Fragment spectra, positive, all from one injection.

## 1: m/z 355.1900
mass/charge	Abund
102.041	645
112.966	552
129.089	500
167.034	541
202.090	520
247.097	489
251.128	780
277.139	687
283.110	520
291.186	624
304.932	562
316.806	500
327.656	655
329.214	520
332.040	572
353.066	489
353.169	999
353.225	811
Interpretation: Ion formula probably C20H28NaO4+. This scan alone may not settle the call. RT = 3.3 min

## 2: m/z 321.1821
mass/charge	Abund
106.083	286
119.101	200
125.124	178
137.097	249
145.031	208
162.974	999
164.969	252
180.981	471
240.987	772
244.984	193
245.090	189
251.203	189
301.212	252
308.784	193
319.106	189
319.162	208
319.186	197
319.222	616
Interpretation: Ion formula probably C20H26NaO2+. This ion alone may not settle the call. Much of the strong signal is not assigned to this ion. RT = 3.5 min

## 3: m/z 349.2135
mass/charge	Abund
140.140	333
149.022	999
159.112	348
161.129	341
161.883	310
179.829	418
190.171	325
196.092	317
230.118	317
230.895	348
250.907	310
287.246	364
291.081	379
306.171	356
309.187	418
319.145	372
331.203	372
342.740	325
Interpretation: Ion formula probably C22H30NaO2+. This ion alone may not settle the call. RT = 4.2 min

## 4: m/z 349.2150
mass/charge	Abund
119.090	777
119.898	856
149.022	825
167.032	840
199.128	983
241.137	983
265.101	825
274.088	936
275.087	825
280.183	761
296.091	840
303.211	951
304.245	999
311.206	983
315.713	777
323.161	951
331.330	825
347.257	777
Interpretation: Ion formula probably C22H30NaO2+. This ion alone may not settle the call. RT = 4.2 min

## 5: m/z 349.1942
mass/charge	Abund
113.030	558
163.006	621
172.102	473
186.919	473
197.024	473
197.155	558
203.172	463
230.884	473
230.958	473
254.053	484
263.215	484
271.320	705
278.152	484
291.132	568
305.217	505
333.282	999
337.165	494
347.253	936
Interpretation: Ion formula probably C22H30KO+. This ion alone may not settle the call. RT = 6.9 min

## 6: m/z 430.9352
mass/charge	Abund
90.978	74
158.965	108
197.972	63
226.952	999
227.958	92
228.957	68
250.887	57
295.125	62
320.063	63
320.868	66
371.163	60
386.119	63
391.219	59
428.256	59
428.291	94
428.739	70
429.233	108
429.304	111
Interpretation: Reads as inorganic or metal-containing ion. This scan alone may not settle the call. (p = 0.78). RT = 10.4 min

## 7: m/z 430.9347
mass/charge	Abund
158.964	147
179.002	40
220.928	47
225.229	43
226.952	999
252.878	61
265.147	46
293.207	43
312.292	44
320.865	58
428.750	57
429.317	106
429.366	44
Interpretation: Reads as inorganic or metal-containing ion. (p = 0.80). RT = 10.4 min

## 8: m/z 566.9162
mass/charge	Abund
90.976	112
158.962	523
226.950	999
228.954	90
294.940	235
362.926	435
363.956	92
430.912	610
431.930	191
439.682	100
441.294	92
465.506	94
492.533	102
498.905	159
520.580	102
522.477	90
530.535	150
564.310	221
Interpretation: Reads as inorganic or metal-containing ion. This scan alone may not settle the call. (p = 0.54). RT = 10.7 min

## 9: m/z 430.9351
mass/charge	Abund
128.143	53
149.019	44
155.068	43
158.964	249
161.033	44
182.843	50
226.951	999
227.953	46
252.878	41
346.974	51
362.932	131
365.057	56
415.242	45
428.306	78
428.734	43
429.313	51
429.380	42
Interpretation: Reads as inorganic or metal-containing ion. (p = 0.80). RT = 11.0 min

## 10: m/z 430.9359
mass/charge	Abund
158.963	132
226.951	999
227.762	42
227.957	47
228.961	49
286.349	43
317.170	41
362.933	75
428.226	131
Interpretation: Reads as inorganic or metal-containing ion. (p = 0.80). RT = 11.5 min

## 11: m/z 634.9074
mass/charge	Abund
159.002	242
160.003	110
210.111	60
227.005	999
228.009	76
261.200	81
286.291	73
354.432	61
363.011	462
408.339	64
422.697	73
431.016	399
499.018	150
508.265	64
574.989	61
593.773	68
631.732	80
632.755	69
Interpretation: Reads as inorganic or metal-containing ion. This scan alone may not settle the call. (p = 0.74). RT = 11.7 min

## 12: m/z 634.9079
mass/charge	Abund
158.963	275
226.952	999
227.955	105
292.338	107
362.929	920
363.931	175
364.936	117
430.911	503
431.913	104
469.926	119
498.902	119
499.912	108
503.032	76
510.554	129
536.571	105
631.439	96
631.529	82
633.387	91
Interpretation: Reads as inorganic or metal-containing ion. (p = 0.80). RT = 12.2 min

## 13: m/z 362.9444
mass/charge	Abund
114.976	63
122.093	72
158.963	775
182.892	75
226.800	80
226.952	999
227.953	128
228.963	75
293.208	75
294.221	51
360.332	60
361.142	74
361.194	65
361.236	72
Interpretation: Reads as inorganic or metal-containing ion. (p = 0.80). RT = 12.4 min

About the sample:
Organism: Cyanobacteria
Instrument: maXis
Preparation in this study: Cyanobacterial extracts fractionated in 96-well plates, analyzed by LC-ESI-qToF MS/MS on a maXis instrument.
Sample: method: LC-ESI-qToF MS/MS, maXis
Project: Cyanobacteria
